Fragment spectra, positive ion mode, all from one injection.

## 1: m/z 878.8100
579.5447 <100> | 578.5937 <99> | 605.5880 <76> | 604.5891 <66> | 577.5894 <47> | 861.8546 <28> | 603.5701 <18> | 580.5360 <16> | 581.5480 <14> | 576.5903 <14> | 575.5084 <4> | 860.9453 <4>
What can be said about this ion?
Ion formula probably C55H106NO6+. What was isolated is the M+2 isotope of that ion. RT = 1696 s

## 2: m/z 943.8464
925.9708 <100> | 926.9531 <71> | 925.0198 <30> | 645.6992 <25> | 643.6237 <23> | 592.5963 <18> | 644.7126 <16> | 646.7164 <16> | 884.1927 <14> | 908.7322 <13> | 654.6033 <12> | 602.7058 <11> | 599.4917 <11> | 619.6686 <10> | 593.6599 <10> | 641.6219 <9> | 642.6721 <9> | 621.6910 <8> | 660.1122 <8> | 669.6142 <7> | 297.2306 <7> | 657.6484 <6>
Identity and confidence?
Ion formula probably C59H111N2O6+. Another ion of the same compound would help confirm this. RT = 1693 s

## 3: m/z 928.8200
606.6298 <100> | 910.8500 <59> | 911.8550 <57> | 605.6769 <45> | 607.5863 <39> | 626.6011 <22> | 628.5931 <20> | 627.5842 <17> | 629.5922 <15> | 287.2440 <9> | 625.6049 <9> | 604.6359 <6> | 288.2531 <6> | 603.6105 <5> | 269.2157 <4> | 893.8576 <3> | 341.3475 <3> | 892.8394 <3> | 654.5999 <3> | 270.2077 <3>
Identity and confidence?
Ion formula probably C59H108NO6+. What was isolated is the M+2 isotope of that ion. RT = 1686 s

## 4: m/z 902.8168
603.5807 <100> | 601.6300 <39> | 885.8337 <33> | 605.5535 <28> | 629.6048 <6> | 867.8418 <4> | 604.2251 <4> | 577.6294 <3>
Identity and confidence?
Ion formula probably C57H108NO6+. RT = 1696 s

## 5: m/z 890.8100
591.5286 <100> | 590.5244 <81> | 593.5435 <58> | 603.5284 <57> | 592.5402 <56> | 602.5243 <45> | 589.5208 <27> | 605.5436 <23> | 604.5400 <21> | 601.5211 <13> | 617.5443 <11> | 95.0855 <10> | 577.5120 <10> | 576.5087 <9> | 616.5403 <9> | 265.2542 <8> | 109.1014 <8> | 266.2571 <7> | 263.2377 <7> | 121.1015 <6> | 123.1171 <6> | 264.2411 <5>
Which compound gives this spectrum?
Ion formula probably C56H106NO6+. What was isolated is the M+2 isotope of that ion. RT = 1678 s

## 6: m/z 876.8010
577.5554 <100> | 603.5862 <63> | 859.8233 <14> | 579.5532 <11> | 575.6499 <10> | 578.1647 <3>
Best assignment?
Ion formula probably C55H106NO6+. RT = 1695 s.
Peak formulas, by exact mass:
  m/z 575.6499 C41H83+
  m/z 577.5554 C38H73O3+

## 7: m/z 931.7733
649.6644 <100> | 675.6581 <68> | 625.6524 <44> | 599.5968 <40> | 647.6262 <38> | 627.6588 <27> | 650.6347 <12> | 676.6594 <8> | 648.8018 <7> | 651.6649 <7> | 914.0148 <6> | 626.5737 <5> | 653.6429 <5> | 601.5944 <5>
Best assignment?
Ion C59H104NaO6+, likely [M+Na]+ of C59H104O6; structure open. Likely class: Glycerolipids. A better scan would help confirm this. RT = 1681 s.
Peak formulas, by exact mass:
  m/z 599.5968 C38H79O4+
  m/z 601.5944 C41H77O2+
  m/z 625.6524 C41H85O3+
  m/z 651.6649 C43H87O3+
  m/z 653.6429 C42H85O4+

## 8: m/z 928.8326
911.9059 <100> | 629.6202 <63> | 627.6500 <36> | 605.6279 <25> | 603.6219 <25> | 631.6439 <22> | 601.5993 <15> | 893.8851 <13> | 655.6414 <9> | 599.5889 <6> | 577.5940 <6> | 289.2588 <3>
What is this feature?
Ion formula probably C59H110NO6+. A better scan would help confirm this. RT = 1699 s

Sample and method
Mass spectrometer: LTQ Velos ETD
Study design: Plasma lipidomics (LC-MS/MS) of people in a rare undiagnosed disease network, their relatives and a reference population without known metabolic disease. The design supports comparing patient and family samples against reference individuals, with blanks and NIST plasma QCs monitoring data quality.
Run type: pooled QC
Method: LC-MS/MS lipidomics positive mode
Study: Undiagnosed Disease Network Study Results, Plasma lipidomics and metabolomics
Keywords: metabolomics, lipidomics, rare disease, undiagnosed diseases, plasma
